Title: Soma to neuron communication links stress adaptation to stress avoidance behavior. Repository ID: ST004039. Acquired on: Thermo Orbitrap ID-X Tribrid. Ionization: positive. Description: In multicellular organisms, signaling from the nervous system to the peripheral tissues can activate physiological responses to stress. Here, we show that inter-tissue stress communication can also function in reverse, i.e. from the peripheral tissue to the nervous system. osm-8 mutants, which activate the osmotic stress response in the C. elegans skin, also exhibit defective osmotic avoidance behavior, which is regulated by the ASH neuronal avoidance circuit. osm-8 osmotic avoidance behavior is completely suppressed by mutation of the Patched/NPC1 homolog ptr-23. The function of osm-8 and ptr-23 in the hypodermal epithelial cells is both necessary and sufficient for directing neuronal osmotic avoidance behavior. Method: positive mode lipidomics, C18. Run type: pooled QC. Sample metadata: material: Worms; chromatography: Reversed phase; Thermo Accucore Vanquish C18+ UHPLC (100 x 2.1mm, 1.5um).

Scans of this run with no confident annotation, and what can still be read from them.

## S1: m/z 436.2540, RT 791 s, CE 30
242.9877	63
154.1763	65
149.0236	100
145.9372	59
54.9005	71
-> Tentative composition C20H38NO9+. Another ion of the same compound would help confirm this. Some main peaks are unassigned, so the spectrum may be mixed.

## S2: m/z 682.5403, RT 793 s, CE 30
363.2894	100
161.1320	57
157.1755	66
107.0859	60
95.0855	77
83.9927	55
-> C43H72NO5+; most likely C43H68O5 as [M+NH4]+. No structure assigned. Likely class: Glycerolipids. This scan alone may not settle the call.
Peak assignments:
- 363.2894 C23H39O3+
- 161.1320 C12H17+
- 107.0859 C8H11+
- 95.0855 C7H11+

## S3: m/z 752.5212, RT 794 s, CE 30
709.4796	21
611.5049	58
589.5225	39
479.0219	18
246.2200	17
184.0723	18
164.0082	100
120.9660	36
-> The ion is C40H76NNaO8P+.

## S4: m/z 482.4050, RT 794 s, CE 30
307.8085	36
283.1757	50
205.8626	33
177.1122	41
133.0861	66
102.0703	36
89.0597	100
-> [M+NH4]+ of C25H52O7; a weak lead is CCCCCCCCCCCCCOCCOCCOCCOCCOCCOCCO or something close to it. Likely class: Organooxygen compounds.
Possible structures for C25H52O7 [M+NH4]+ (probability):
- CCCCCCCCCCCCCOCCOCCOCCOCCOCCOCCO (0.44)
- something else (0.56)

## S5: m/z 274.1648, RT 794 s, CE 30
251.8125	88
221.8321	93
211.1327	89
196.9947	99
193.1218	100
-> The ion is C13H24NO5+. This scan alone may not settle the call.

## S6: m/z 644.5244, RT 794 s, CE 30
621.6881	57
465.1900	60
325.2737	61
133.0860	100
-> Tentative composition C40H70NO5+.
Peak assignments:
- 325.2737 C20H37O3+

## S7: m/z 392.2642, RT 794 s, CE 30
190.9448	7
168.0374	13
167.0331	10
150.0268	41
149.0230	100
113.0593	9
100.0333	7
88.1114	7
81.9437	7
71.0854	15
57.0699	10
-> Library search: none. Formula: undetermined. By mass alone: 113.0593 C6H9O2+, 88.1114 C5H14N+, 71.0854 C5H11+, 57.0699 C4H9+.

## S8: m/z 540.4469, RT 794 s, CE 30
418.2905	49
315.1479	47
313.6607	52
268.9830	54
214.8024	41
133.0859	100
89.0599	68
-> Tentative composition C28H62NO8+. Some main peaks are unassigned, so the spectrum may be mixed.

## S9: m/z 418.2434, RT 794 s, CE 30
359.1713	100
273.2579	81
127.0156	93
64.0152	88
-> Tentative composition C20H36NO8+. This scan alone may not settle the call. The spectrum may be mixed.

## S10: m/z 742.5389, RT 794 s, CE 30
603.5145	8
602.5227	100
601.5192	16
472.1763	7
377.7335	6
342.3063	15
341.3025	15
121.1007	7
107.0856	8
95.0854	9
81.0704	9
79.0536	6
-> The ion is C41H77NO8P+.

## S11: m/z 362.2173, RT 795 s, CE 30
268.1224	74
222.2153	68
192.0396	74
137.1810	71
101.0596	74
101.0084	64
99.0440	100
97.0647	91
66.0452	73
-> The ion is C17H32NO7+. This scan alone may not settle the call. Some main peaks are unassigned, so the spectrum may be mixed.

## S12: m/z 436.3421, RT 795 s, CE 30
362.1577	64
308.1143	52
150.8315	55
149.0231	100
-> Tentative composition C26H46NO4+. Some main peaks are unassigned, so the spectrum may be mixed.

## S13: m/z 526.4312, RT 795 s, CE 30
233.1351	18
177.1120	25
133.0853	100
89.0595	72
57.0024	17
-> C27H60NO8+; most likely C27H56O8 as [M+NH4]+. No structure assigned.

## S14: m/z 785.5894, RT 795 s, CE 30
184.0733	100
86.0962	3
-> Tentative composition C44H83NO8P+. The selected precursor is its M+1 isotope peak. The spectrum may be mixed.

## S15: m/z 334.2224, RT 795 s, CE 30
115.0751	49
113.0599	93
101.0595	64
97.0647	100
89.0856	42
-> Tentative composition C16H32NO6+. The spectrum may be mixed.
Peak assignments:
- 115.0751 C6H11O2+
- 113.0599 C6H9O2+
- 101.0595 C5H9O2+
- 97.0647 C6H9O+
